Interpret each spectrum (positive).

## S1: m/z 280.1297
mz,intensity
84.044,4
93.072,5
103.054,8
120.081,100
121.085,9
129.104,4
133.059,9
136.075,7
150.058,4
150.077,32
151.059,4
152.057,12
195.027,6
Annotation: Tentatively Phe-Asn, NC(=O)CC(NC(=O)C(N)Cc1ccccc1)C(=O)O or a related isomer (C13H17N3O4, [M+H]+). Estimated probability 0.62. RT = 1.1 min.
Chance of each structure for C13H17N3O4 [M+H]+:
Phe-Asn, NC(=O)CC(NC(=O)C(N)Cc1ccccc1)C(=O)O 0.62
something else 0.38
Fragment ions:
152.057 C7H8N2O2+•
150.077 C5H12NO4+ (loss of C8H6N2)
120.081 C8H10N+ (loss of C5H8N2O4)
103.054 C8H7+ (loss of C5H11N3O4)
84.044 C4H6NO+ (loss of C9H12N2O3)

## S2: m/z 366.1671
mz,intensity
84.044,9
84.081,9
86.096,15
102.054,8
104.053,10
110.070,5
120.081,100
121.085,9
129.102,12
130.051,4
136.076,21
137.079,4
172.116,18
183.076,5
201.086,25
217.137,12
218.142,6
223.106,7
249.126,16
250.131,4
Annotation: By mass alone: 136.076 C8H10NO+, 120.081 C8H10N+, 84.081 C5H10N+, 84.044 C4H6NO+. Commonly read as 136.076 (tyrosine immonium), 120.081 (phenylalanine immonium), though other structures fit. RT = 3.2 min

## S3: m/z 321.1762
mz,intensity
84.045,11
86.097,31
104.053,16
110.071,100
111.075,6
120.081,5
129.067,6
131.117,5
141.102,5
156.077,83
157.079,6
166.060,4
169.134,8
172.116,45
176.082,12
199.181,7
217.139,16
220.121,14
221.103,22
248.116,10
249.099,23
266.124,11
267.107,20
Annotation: By mass alone: 169.134 C9H17N2O+, 156.077 C6H10N3O2+, 120.081 C8H10N+, 110.071 C5H8N3+, 86.097 C5H12N+, 84.045 C4H6NO+. Commonly read as 110.071 (histidine immonium), 86.097 (leucine or isoleucine immonium), though other structures fit. RT = 3.3 min

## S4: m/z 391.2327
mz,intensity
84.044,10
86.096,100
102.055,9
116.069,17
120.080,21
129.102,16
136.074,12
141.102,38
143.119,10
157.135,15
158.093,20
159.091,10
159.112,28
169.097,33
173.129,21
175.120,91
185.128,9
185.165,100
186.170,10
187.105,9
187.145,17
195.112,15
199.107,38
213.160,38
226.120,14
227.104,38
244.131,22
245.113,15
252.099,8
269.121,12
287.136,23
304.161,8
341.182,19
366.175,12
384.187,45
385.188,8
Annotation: By mass alone: 173.129 C8H17N2O2+, 169.097 C8H13N2O2+, 141.102 C7H13N2O+, 120.080 C8H10N+, 102.055 C4H8NO2+, 86.096 C5H12N+. Commonly read as 120.080 (phenylalanine immonium), 86.096 (leucine or isoleucine immonium), though other structures fit. RT = 3.3 min

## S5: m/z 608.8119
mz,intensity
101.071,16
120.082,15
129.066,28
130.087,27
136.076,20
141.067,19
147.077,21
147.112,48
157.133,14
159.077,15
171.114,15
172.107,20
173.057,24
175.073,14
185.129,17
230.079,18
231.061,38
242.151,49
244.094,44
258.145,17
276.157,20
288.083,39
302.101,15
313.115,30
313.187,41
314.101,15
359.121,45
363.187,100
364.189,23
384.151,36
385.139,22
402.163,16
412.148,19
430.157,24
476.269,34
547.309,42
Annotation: By mass alone: 147.112 C6H15N2O2+, 136.076 C8H10NO+, 130.087 C6H12NO2+, 129.066 C5H9N2O2+, 101.071 C4H9N2O+. Commonly read as 136.076 (tyrosine immonium), though other structures fit. RT = 3.5 min

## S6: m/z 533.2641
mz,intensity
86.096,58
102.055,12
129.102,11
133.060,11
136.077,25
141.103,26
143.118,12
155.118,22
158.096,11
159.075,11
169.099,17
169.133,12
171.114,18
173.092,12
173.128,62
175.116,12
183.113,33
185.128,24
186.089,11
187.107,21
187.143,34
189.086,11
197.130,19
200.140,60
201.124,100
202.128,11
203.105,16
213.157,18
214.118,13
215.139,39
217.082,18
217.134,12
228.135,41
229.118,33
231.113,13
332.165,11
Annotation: By mass alone: 173.092 C7H13N2O3+, 158.096 C11H12N+, 143.118 C7H15N2O+, 141.103 C7H13N2O+, 102.055 C4H8NO2+, 86.096 C5H12N+. Commonly read as 86.096 (leucine or isoleucine immonium), though other structures fit. RT = 3.6 min

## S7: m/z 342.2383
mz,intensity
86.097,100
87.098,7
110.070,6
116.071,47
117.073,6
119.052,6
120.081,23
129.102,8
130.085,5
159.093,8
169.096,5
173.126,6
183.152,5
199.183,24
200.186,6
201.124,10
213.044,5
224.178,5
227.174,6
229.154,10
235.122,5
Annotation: Likely diprotin A, CCC(C)C(N)C(=O)N1CCCC1C(=O)NC(C(=O)O)C(C)CC or a close isomer (C17H31N3O4, [M+H]+). A better scan would help confirm this. Estimated probability 0.76. RT = 3.7 min.
Chance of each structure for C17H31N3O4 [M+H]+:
diprotin A, CCC(C)C(N)C(=O)N1CCCC1C(=O)NC(C(=O)O)C(C)CC 0.14
Leu-Pro-Ile, CCC(C)C(NC(=O)C1CCCN1C(=O)C(N)CC(C)C)C(=O)O 0.05
Ile-Pro-Leu, CCC(C)C(N)C(=O)N1CCCC1C(=O)NC(CC(C)C)C(=O)O 0.04
Leu-Pro-Leu, CC(C)CC(N)C(=O)N1CCCC1C(=O)NC(CC(C)C)C(=O)O 0.04
something else 0.73
Fragment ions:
229.154 C11H21N2O3+ (loss of C6H11NO)
201.124 C9H17N2O3+ (loss of C8H15NO)
129.102 C6H13N2O+
120.081 C8H10N+
116.071 C5H10NO2+
86.097 C5H12N+

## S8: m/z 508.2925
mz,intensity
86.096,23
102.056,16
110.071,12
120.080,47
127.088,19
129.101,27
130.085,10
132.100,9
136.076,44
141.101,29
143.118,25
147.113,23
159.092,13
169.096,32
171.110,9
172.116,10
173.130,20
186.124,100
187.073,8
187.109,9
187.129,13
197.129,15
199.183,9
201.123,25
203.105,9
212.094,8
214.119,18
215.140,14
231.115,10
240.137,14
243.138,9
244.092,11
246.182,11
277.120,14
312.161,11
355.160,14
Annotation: By mass alone: 159.092 C10H11N2+, 147.113 C6H15N2O2+, 110.071 C5H8N3+, 102.056 C4H8NO2+, 86.096 C5H12N+. Commonly read as 86.096 (leucine or isoleucine immonium), though other structures fit. RT = 3.8 min

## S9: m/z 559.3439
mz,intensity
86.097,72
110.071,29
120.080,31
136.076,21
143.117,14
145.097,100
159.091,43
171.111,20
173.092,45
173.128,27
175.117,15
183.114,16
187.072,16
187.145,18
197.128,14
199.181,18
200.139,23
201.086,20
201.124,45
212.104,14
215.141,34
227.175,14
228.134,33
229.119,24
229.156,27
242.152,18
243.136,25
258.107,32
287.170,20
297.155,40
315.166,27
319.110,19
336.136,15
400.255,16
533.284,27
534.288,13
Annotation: Best ion formula, uncertain: C25H47N6O8+. A better scan would help confirm this. Estimated probability 0.54. RT = 4.0 min.
Fragment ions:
400.255 C18H34N5O5+ (loss of C7H13NO3)
315.166 C13H23N4O5+
297.155 C12H25O8+
243.136 C12H15N6+
228.134 C10H18N3O3+
227.175 C12H23N2O2+
215.141 C13H17N3+•
212.104 C9H14N3O3+
201.124 C9H17N2O3+
201.086 C8H13N2O4+
200.139 C9H18N3O2+
199.181 C11H23N2O+
197.128 C10H17N2O2+
187.145 C9H19N2O2+
183.114 C9H15N2O2+
173.128 C8H17N2O2+
173.092 C7H13N2O3+
145.097 C6H13N2O2+
136.076 C8H10NO+
120.080 C8H10N+
110.071 C5H8N3+
86.097 C5H12N+

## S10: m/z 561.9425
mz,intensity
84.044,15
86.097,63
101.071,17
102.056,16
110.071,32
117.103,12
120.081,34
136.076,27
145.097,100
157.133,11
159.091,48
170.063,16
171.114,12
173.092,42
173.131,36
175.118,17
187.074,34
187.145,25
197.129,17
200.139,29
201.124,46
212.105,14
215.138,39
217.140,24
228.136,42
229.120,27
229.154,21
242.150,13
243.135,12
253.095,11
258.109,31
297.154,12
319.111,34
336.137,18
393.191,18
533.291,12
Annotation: By mass alone: 173.092 C7H13N2O3+, 159.091 C10H11N2+, 145.097 C6H13N2O2+, 120.081 C8H10N+, 117.103 C5H13N2O+, 110.071 C5H8N3+, 101.071 C4H9N2O+, 86.097 C5H12N+, 84.044 C4H6NO+. Commonly read as 159.091 (tryptophan immonium), 120.081 (phenylalanine immonium), 110.071 (histidine immonium), though other structures fit. RT = 4.0 min

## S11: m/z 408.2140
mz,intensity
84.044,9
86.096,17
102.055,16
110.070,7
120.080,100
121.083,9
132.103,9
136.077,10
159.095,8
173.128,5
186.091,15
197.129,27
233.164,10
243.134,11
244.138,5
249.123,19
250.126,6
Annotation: Tentatively Phe-Ile-Glu, CCC(C)C(NC(=O)C(N)Cc1ccccc1)C(=O)NC(CCC(=O)O)C(=O)O or a related isomer (C20H29N3O6, [M+H]+). Estimated probability 0.52. RT = 4.1 min.
Fragment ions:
249.123 C13H17N2O3+ (loss of C7H13NO3)
243.134 C11H19N2O4+ (loss of C9H11NO2)
197.129 C10H17N2O2+
186.091 C12H12NO+
173.128 C8H17N2O2+
132.103 C6H14NO2+
120.080 C8H10N+
102.055 C4H8NO2+
86.096 C5H12N+
84.044 C4H6NO+

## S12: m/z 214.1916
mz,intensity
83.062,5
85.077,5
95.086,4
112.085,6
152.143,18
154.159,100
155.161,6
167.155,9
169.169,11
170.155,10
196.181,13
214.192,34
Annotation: C11H24N3O+; most likely C11H23N3O as [M+H]+. No structure assigned. Estimated probability 0.84. RT = 4.2 min.
Fragment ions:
214.192 C11H24N3O+ precursor
196.181 C11H22N3+ (loss of H2O)
170.155 C10H20NO+ (loss of CH4N2)
167.155 C10H19N2+ (loss of CH5NO)
154.159 C10H20N+ (loss of CH4N2O)
152.143 C10H18N+ (loss of CH6N2O)
95.086 C7H11+ (loss of C4H13N3O)
85.077 C4H9N2+ (loss of C7H15NO)

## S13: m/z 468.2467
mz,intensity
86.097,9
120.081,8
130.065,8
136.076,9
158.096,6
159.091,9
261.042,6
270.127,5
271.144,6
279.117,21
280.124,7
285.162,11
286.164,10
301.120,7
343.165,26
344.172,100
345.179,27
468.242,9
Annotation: By mass alone: 158.096 C11H12N+, 136.076 C8H10NO+, 130.065 C9H8N+, 120.081 C8H10N+, 86.097 C5H12N+. RT = 4.3 min

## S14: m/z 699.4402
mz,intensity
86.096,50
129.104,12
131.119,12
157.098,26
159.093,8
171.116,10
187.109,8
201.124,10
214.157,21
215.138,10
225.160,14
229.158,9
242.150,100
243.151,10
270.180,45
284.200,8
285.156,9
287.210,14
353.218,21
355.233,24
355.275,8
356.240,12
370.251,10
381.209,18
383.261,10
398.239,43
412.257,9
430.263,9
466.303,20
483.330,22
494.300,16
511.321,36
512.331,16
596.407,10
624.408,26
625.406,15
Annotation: Mass differences fit C2H5NO2 to 624.408. By mass alone: 171.116 C13H15+, 157.098 C7H13N2O2+, 131.119 C6H15N2O+, 86.096 C5H12N+. Commonly read as 86.096 (leucine or isoleucine immonium), though other structures fit. RT = 4.4 min

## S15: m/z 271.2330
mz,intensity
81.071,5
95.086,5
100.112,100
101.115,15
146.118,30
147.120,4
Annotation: No confident match or formula. RT = 5.1 min

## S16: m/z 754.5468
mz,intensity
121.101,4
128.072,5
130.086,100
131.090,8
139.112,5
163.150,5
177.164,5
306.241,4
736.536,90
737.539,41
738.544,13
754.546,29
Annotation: Mass differences fit H2O to 736.536. By mass alone: 130.086 C6H12NO2+. RT = 5.5 min

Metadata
Species: Kyphosus
MS platform: maXis
Run details: material: gut digesta; extract: 50% MeOH/H2O; gut section: hindgut; method: polar C18, ESI positive, DDA, maXis HD
Dataset: Fishgut Samples from Kona June 2019
Tags: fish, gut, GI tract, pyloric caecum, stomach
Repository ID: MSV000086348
